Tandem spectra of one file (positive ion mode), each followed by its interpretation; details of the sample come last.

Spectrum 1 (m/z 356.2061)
107.086:14, 109.101:23 (C8H13+), 121.100:16, 123.077:15, 123.116:100, 124.120:13, 137.095:19 (C9H13O+), 139.110:24, 163.112:14 (C11H15O+), 165.130:14.
Assignment: Best ion formula, uncertain: C18H30NO6+. RT 3.3 min.

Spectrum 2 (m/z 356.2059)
93.069:13 (C7H9+), 95.085:12 (C7H11+), 107.085:34 (C8H11+), 109.101:16 (C8H13+), 123.080:15 (C8H11O+), 123.116:100, 135.118:15, 139.109:25, 151.112:24 (C10H15O+), 356.202:34 (C18H30NO6+ precursor).
Assignment: Best ion formula, uncertain: C18H30NO6+. This scan alone may not settle the call. RT 3.4 min.

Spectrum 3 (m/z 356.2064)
85.066:9, 95.086:14 (C7H11+), 109.101:19 (C8H13+), 121.100:9, 123.117:100, 124.118:8, 137.095:11 (C9H13O+), 139.111:11 (C9H15O+), 145.100:9 (C11H13+), 151.111:12 (C10H15O+).
Assignment: Best ion formula, uncertain: C18H30NO6+. This scan alone may not settle the call. RT 3.4 min.

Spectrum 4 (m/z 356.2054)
81.072:11, 99.043:8 (C5H7O2+), 107.084:19, 109.101:18 (C8H13+), 121.099:9, 123.078:13, 123.116:100, 133.103:7, 135.083:8, 137.099:10.
Assignment: Best ion formula, uncertain: C18H30NO6+. RT 3.4 min.

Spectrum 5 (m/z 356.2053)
95.082:10, 107.084:12, 109.100:17 (C8H13+), 121.100:22, 123.116:100, 133.101:11, 139.110:13, 145.103:16, 151.114:13, 356.206:17 (C18H30NO6+ precursor).
Assignment: Best ion formula, uncertain: C18H30NO6+. RT 3.4 min.

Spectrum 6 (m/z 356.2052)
95.085:14 (C7H11+), 107.083:22, 109.101:18 (C8H13+), 121.100:8, 123.081:13 (C8H11O+), 123.117:100, 133.099:9, 137.095:15 (C9H13O+), 139.113:9, 356.204:22 (C18H30NO6+ precursor).
Assignment: Best ion formula, uncertain: C18H30NO6+. RT 3.4 min.

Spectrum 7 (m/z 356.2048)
93.068:11, 95.087:19, 109.064:17 (C7H9O+), 109.101:41 (C8H13+), 123.117:100, 137.097:12, 141.054:11 (C7H9O3+), 145.099:13, 314.041:14, 356.205:23 (C18H30NO6+ precursor).
Assignment: Best ion formula, uncertain: C18H30NO6+. This scan alone may not settle the call. RT 3.4 min.

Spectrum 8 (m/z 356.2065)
95.084:12, 107.083:27, 109.099:20, 121.098:13, 123.116:100, 137.095:12 (C9H13O+), 139.112:27 (C9H15O+), 145.098:15, 151.112:17 (C10H15O+), 356.206:29 (C18H30NO6+ precursor).
Assignment: Best ion formula, uncertain: C18H30NO6+. RT 3.4 min.

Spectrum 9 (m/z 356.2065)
95.086:12 (C7H11+), 107.083:11, 109.103:19, 123.117:100, 137.094:14, 145.101:12 (C11H13+), 151.110:14, 163.114:17, 179.106:9 (C11H15O2+), 356.206:10 (C18H30NO6+ precursor).
Assignment: Best ion formula, uncertain: C18H30NO6+. This scan alone may not settle the call. RT 3.4 min.

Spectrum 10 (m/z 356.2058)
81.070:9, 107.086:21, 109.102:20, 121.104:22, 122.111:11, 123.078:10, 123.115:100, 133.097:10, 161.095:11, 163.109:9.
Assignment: Best ion formula, uncertain: C18H30NO6+. Some main peaks are unassigned, so the spectrum may be mixed. RT 3.4 min.

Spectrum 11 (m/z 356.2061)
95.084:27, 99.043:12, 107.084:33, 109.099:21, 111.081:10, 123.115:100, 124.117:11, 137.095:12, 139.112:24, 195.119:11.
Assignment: Best ion formula, uncertain: C18H30NO6+. This scan alone may not settle the call. Some main peaks are unassigned, so the spectrum may be mixed. RT 3.4 min.

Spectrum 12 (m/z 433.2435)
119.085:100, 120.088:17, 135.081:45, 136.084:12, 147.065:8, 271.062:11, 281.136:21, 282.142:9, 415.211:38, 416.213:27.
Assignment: Small ions: 147.065 C6H11O4+, 119.085 C9H11+. RT 3.5 min.

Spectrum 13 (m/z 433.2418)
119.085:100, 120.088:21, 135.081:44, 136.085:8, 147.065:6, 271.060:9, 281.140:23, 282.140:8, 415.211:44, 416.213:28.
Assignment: Small ions: 135.081 C9H11O+, 119.085 C9H11+. RT 3.5 min.

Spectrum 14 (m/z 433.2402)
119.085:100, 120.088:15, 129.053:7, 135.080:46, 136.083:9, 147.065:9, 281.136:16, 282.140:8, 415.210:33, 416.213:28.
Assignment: Mass differences fit NH3 to 416.213. Small ions: 135.080 C9H11O+, 119.085 C9H11+. RT 3.5 min.

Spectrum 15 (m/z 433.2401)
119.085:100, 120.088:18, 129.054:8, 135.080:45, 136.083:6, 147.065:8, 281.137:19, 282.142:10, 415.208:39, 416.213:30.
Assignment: Mass differences fit NH3 to 416.213. Small ions: 135.080 C9H11O+, 119.085 C9H11+. RT 3.5 min.

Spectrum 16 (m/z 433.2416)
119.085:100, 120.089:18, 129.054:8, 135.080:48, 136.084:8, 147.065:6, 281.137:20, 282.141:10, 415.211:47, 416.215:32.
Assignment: Tentative formulas, best first: C22H33N4O5+ 0.25. Mass differences fit NH3 to 416.215. Small ions: 135.080 C9H11O+, 129.054 C6H9O3+, 119.085 C9H11+. RT 3.5 min.

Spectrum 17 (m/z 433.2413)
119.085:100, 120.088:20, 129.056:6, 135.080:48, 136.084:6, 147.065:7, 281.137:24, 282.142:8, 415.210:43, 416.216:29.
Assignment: Mass differences fit NH3 to 416.216. Small ions: 119.085 C9H11+. RT 3.5 min.

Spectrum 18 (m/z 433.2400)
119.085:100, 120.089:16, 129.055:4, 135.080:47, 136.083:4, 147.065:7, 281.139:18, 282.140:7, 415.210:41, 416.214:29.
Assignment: Mass differences fit NH3 to 416.214. Small ions: 135.080 C9H11O+, 119.085 C9H11+. RT 3.5 min.

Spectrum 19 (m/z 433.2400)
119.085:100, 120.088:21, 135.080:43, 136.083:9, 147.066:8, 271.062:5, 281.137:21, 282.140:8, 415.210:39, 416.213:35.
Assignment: Mass differences fit NH3 to 416.213. Small ions: 135.080 C9H11O+, 119.085 C9H11+. RT 3.5 min.

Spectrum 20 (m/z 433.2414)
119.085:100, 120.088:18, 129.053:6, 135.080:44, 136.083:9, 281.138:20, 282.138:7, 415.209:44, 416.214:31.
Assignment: Tentative formulas, best first: C22H33N4O5+ 0.22. Mass differences fit NH3 to 416.214. Small ions: 119.085 C9H11+. RT 3.6 min.

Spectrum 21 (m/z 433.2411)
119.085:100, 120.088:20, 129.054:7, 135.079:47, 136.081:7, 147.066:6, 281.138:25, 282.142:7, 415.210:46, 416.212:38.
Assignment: Small ions: 147.066 C7H7N4+, 119.085 C9H11+. RT 3.7 min.

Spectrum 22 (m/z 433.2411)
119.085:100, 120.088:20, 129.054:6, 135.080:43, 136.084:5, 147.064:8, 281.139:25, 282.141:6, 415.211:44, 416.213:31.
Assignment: Mass differences fit NH3 to 416.213. Small ions: 135.080 C9H11O+, 129.054 C6H9O3+, 119.085 C9H11+. RT 3.7 min.

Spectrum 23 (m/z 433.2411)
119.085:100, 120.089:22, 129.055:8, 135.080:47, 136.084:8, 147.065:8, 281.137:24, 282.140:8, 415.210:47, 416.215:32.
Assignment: Mass differences fit NH3 to 416.215. Small ions: 135.080 C9H11O+, 119.085 C9H11+. RT 3.7 min.

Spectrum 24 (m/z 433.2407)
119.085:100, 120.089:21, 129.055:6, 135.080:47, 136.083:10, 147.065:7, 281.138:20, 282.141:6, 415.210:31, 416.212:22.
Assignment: Small ions: 135.080 C9H11O+, 129.055 C6H9O3+, 119.085 C9H11+. RT 3.7 min.

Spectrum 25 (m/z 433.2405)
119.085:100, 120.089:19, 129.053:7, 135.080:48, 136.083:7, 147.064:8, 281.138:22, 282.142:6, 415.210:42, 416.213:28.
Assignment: Mass differences fit NH3 to 416.213. Small ions: 135.080 C9H11O+, 119.085 C9H11+. RT 3.8 min.

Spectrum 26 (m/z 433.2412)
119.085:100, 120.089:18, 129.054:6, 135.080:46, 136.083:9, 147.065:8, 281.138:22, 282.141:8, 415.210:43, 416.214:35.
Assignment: Mass differences fit NH3 to 416.214. Small ions: 135.080 C9H11O+, 119.085 C9H11+. RT 3.8 min.

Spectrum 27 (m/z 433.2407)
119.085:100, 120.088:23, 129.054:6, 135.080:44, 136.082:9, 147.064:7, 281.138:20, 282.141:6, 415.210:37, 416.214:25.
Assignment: Mass differences fit NH3 to 416.214. Small ions: 135.080 C9H11O+, 129.054 C6H9O3+, 119.085 C9H11+. RT 3.8 min.

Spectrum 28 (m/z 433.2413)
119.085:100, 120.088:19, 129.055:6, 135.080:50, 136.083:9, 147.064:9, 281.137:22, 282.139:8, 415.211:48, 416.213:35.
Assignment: Mass differences fit NH3 to 416.213. Small ions: 135.080 C9H11O+, 129.055 C6H9O3+, 119.085 C9H11+. RT 3.8 min.

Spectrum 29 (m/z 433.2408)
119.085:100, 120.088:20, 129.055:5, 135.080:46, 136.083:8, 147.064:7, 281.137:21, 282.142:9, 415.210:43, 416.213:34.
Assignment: Mass differences fit NH3 to 416.213. Small ions: 135.080 C9H11O+, 119.085 C9H11+. RT 3.8 min.

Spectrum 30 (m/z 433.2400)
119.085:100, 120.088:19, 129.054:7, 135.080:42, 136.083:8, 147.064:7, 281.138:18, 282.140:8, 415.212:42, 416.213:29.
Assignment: Mass differences fit NH3 to 416.213. Small ions: 135.080 C9H11O+, 119.085 C9H11+. RT 3.8 min.

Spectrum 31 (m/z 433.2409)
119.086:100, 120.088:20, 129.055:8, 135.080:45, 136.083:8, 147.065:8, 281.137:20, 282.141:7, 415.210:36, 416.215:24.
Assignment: Mass differences fit NH3 to 416.215. Small ions: 135.080 C9H11O+, 119.086 C9H11+. RT 3.8 min.

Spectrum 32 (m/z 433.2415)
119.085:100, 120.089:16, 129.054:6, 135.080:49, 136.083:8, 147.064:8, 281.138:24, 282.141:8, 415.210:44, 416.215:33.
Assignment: Tentative formulas, best first: C22H33N4O5+ 0.31. Mass differences fit NH3 to 416.215. Small ions: 135.080 C9H11O+, 129.054 C6H9O3+, 119.085 C9H11+. RT 3.8 min.

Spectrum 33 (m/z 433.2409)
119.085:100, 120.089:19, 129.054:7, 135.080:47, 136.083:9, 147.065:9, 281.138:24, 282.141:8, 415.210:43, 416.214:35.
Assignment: Mass differences fit NH3 to 416.214. Small ions: 135.080 C9H11O+, 129.054 C6H9O3+, 119.085 C9H11+. RT 3.8 min.

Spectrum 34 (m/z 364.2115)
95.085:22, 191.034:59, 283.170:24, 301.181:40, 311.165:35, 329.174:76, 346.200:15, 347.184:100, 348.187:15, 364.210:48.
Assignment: Reads as metal adduct ion. RT 3.8 min.

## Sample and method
Source given for the study: eudicotyledons
Instrument: Maxis II q-TOF
Preparation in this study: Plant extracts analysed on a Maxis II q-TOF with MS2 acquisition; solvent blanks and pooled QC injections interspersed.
Data set: Various plant parts
Accession: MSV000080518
